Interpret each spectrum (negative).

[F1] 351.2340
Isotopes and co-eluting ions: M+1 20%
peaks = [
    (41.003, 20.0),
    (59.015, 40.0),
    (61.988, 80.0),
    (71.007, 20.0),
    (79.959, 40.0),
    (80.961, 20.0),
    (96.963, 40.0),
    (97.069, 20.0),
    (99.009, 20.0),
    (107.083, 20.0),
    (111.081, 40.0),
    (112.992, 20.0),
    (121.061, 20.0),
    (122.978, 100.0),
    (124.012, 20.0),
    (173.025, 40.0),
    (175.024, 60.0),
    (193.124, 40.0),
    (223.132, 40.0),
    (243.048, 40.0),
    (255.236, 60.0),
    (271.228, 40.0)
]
Low-mass fragments fit 59.015 C2H3O2-, 41.003 C2HO-. It comes off at 72 s.

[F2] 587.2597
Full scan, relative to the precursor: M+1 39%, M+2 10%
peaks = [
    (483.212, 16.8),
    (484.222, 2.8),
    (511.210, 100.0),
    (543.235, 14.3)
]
Formula candidates: C30H39N2O10- (score 0.11, explains 89%). It comes off at 72 s.

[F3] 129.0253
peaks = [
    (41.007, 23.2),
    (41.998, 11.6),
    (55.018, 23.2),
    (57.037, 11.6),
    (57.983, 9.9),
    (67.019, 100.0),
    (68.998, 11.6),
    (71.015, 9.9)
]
Low-mass fragments fit 55.018 C3H3O-. It comes off at 73 s.

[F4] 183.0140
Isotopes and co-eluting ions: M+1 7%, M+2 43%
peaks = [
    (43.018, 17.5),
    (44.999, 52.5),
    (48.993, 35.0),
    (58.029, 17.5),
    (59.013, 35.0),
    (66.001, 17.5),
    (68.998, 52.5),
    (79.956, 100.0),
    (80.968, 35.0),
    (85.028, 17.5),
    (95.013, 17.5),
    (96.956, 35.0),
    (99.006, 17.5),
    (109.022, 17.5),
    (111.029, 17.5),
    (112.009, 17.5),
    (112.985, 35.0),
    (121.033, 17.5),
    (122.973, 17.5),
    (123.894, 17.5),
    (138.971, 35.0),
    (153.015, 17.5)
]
No confident match or formula. It comes off at 73 s.

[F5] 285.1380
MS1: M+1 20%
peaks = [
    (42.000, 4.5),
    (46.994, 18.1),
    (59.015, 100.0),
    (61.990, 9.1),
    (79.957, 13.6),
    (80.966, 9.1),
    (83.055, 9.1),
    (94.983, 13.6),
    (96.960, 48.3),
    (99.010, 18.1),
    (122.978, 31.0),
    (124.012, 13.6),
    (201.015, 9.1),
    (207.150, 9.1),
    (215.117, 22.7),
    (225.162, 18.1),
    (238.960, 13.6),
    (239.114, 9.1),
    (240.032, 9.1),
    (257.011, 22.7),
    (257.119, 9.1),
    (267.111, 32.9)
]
Low-mass fragments fit 99.010 C4H3O3-, 59.015 C2H3O2-. It comes off at 73 s.

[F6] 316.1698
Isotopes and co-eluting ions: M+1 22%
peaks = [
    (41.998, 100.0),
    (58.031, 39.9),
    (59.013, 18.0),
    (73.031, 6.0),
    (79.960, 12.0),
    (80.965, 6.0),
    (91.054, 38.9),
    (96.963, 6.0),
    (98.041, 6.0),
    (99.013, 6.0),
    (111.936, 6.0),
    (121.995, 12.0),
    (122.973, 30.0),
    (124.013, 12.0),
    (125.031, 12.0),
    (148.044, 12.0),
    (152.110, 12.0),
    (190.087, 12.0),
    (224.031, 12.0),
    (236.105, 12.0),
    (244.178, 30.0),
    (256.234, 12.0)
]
Low-mass fragments fit 73.031 C3H5O2-, 58.031 C2H4NO-. It comes off at 73 s.

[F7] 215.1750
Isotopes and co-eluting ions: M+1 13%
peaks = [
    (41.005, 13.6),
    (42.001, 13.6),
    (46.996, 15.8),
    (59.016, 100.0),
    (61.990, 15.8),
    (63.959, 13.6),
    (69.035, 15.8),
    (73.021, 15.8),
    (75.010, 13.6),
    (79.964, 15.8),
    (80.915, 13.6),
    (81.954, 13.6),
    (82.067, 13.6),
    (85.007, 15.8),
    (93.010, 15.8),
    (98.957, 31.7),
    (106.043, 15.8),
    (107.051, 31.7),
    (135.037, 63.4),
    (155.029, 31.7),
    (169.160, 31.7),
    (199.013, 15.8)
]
Unknown. It comes off at 74 s.

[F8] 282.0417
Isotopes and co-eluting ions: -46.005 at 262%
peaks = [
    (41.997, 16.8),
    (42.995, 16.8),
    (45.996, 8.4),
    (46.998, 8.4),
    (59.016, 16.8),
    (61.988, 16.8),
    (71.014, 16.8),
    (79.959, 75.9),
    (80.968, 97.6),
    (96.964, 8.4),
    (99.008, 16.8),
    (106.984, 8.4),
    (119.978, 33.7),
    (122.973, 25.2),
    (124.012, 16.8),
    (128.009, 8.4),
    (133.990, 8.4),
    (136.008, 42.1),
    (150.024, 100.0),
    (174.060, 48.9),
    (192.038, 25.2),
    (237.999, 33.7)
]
Low-mass fragments fit 71.014 C3H3O2-, 59.016 C2H3O2-. It comes off at 74 s.

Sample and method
Species: Haliotis discus hannai
MS platform: ABI Sciex 5600 TripleTOF
Treatment: 31 °C acute heat for 3 hours
Acclimation: 30 °C for 62 days
Method: negative ion mode, HILIC
Material: hepatopancreas
Sample: chromatography: HILIC; Acquity UPLC BEH Amide (100 x 2.1mm, 1.7µm); heat exposure: group H exposure to 31°C for 3hours
Title: Metabolomics Adaptation of Juvenile Pacific Abalone Haliotis discus hannai to Heat Stress
